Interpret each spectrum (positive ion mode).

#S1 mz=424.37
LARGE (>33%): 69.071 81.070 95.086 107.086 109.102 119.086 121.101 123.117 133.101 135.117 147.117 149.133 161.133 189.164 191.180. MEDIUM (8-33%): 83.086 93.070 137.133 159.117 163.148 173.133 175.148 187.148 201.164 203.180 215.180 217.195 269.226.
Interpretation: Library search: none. No confident formula. By mass alone: 163.148 C12H19+, 137.133 C10H17+, 119.086 C9H11+, 109.102 C8H13+, 107.086 C8H11+, 95.086 C7H11+, 93.070 C7H9+, 83.086 C6H11+, 81.070 C6H9+, 69.071 C5H9+. Retention time: 471 s.

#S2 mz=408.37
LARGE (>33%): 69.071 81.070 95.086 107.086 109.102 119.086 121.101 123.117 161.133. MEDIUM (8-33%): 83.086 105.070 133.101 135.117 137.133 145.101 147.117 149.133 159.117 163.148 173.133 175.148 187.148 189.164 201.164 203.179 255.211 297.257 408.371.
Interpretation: Ion formula probably C30H47+. What was isolated is the M+1 isotope of that ion. (p = 0.60). Retention time: 472 s.

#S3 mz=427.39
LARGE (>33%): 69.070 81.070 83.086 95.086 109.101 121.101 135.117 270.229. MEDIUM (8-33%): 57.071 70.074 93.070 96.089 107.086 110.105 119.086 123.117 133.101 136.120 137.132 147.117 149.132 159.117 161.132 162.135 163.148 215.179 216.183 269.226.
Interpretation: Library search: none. No confident formula. By mass alone: 163.148 C12H19+, 137.132 C10H17+, 119.086 C9H11+, 109.101 C8H13+, 107.086 C8H11+, 95.086 C7H11+, 93.070 C7H9+, 83.086 C6H11+, 81.070 C6H9+, 69.070 C5H9+, 57.071 C4H9+. Retention time: 473 s.

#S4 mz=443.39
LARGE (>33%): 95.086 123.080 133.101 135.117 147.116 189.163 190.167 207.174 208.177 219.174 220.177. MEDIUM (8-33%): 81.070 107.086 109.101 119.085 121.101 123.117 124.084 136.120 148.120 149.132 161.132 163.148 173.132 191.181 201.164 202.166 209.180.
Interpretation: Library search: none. No confident formula. By mass alone: 163.148 C12H19+, 119.085 C9H11+, 109.101 C8H13+, 107.086 C8H11+, 95.086 C7H11+, 81.070 C6H9+. Retention time: 473 s.

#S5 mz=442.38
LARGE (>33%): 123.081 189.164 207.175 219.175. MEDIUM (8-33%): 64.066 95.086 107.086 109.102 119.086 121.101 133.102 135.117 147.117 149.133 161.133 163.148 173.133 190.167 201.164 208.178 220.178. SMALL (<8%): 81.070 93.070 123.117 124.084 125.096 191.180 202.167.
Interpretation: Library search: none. No confident formula. By mass alone: 163.148 C12H19+, 125.096 C8H13O+, 123.081 C8H11O+, 119.086 C9H11+, 109.102 C8H13+, 107.086 C8H11+, 95.086 C7H11+, 93.070 C7H9+, 81.070 C6H9+. Retention time: 474 s.

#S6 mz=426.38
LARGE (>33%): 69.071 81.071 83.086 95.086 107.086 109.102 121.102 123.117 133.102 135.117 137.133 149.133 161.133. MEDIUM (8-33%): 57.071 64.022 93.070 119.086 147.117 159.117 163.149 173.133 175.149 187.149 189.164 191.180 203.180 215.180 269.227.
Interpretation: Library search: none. No confident formula. By mass alone: 163.149 C12H19+, 137.133 C10H17+, 119.086 C9H11+, 109.102 C8H13+, 107.086 C8H11+, 95.086 C7H11+, 93.070 C7H9+, 83.086 C6H11+, 81.071 C6H9+, 69.071 C5H9+, 57.071 C4H9+. Retention time: 475 s.

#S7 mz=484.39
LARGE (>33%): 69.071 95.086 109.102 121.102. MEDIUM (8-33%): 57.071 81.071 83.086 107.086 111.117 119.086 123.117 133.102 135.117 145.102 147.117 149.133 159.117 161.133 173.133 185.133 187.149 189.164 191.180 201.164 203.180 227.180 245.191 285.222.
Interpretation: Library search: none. No confident formula. By mass alone: 119.086 C9H11+, 111.117 C8H15+, 109.102 C8H13+, 107.086 C8H11+, 95.086 C7H11+, 83.086 C6H11+, 81.071 C6H9+, 69.071 C5H9+, 57.071 C4H9+. Retention time: 475 s.

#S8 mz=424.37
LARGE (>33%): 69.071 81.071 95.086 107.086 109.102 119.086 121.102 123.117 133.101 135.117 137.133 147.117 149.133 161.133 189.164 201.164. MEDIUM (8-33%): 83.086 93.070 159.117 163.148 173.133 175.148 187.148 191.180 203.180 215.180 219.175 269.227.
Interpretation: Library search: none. No confident formula. By mass alone: 163.148 C12H19+, 137.133 C10H17+, 119.086 C9H11+, 109.102 C8H13+, 107.086 C8H11+, 95.086 C7H11+, 93.070 C7H9+, 83.086 C6H11+, 81.071 C6H9+, 69.071 C5H9+. Retention time: 475 s.

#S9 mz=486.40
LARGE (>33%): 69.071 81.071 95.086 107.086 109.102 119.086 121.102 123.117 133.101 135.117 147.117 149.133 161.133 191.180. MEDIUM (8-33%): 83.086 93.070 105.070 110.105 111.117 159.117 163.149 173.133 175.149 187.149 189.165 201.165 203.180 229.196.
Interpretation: Ion formula probably C32H53O3+. What was isolated is the M+1 isotope of that ion. (p = 0.51). Retention time: 476 s.

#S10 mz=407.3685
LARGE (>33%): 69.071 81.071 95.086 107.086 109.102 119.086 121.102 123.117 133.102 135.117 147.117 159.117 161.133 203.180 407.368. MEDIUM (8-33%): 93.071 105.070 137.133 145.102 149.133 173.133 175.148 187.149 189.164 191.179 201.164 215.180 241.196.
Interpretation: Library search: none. No confident formula. By mass alone: 137.133 C10H17+, 119.086 C9H11+, 109.102 C8H13+, 107.086 C8H11+, 105.070 C8H9+, 95.086 C7H11+, 93.071 C7H9+, 81.071 C6H9+, 69.071 C5H9+. Retention time: 477 s.

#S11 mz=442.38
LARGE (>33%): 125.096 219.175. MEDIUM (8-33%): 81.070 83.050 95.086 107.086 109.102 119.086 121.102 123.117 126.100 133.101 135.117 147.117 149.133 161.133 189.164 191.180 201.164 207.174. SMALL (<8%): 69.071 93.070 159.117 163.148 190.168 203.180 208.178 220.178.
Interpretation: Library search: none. No confident formula. By mass alone: 163.148 C12H19+, 125.096 C8H13O+, 119.086 C9H11+, 109.102 C8H13+, 107.086 C8H11+, 95.086 C7H11+, 93.070 C7H9+, 83.050 C5H7O+, 81.070 C6H9+, 69.071 C5H9+. Retention time: 477 s.

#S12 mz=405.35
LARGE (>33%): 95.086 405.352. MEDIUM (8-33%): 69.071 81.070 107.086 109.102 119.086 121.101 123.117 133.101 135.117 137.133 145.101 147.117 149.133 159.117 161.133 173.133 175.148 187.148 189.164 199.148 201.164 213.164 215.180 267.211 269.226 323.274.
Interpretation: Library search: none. No confident formula. By mass alone: 137.133 C10H17+, 119.086 C9H11+, 109.102 C8H13+, 107.086 C8H11+, 95.086 C7H11+, 81.070 C6H9+, 69.071 C5H9+. Retention time: 478 s.

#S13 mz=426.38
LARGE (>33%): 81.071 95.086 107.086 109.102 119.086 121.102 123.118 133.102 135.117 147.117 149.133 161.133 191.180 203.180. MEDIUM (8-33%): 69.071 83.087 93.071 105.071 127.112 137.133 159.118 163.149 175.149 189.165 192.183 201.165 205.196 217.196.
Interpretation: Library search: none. No confident formula. By mass alone: 163.149 C12H19+, 137.133 C10H17+, 127.112 C8H15O+, 119.086 C9H11+, 109.102 C8H13+, 107.086 C8H11+, 105.071 C8H9+, 95.086 C7H11+, 93.071 C7H9+, 81.071 C6H9+, 69.071 C5H9+. Retention time: 478 s.

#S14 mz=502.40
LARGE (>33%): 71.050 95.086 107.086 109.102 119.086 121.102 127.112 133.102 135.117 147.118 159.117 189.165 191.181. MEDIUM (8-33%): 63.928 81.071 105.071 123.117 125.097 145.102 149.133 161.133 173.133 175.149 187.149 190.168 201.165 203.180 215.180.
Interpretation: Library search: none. No confident formula. By mass alone: 127.112 C8H15O+, 125.097 C8H13O+, 119.086 C9H11+, 109.102 C8H13+, 107.086 C8H11+, 105.071 C8H9+, 95.086 C7H11+, 81.071 C6H9+. Retention time: 478 s.

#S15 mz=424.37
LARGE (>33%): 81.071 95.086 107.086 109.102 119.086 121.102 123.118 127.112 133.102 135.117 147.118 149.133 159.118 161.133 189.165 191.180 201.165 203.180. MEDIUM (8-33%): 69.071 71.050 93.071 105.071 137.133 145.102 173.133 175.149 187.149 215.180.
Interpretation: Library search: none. No confident formula. By mass alone: 137.133 C10H17+, 127.112 C8H15O+, 119.086 C9H11+, 109.102 C8H13+, 107.086 C8H11+, 105.071 C8H9+, 95.086 C7H11+, 93.071 C7H9+, 81.071 C6H9+, 71.050 C4H7O+, 69.071 C5H9+. Retention time: 479 s.

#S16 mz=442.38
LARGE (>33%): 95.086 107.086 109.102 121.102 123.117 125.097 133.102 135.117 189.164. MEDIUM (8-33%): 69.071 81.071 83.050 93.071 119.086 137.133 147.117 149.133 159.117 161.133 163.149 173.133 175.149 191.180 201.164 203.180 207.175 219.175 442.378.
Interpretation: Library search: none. No confident formula. By mass alone: 163.149 C12H19+, 137.133 C10H17+, 125.097 C8H13O+, 119.086 C9H11+, 109.102 C8H13+, 107.086 C8H11+, 95.086 C7H11+, 93.071 C7H9+, 83.050 C5H7O+, 81.071 C6H9+, 69.071 C5H9+. Retention time: 481 s.

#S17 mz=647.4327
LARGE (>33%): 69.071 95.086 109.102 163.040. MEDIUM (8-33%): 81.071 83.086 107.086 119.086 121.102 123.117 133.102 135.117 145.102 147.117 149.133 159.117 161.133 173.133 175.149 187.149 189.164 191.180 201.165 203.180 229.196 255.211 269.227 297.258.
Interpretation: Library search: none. No confident formula. By mass alone: 119.086 C9H11+, 109.102 C8H13+, 107.086 C8H11+, 95.086 C7H11+, 83.086 C6H11+, 81.071 C6H9+, 69.071 C5H9+. Retention time: 481 s.

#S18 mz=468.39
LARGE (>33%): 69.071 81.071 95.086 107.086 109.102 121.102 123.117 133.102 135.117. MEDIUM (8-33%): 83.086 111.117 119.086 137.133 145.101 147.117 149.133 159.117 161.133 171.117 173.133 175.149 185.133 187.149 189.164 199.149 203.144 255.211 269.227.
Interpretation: Ion formula probably C32H51O2+. What was isolated is the M+1 isotope of that ion. (p = 0.50). Retention time: 481 s.

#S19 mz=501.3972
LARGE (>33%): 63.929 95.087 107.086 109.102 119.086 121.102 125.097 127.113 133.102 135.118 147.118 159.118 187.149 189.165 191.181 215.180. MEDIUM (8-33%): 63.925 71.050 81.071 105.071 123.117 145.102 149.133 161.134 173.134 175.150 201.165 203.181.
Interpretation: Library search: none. No confident formula. By mass alone: 127.113 C8H15O+, 125.097 C8H13O+, 119.086 C9H11+, 107.086 C8H11+, 105.071 C8H9+, 81.071 C6H9+. Retention time: 483 s.

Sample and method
Sample origin: Euphorbiaceae
Instrument: Q-Exactive Plus
Preparation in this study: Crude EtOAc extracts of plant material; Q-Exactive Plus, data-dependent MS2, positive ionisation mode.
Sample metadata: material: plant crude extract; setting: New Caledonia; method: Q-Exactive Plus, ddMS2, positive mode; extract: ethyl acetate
Data set: New Caledonian Euphorbiaceae part1
Repository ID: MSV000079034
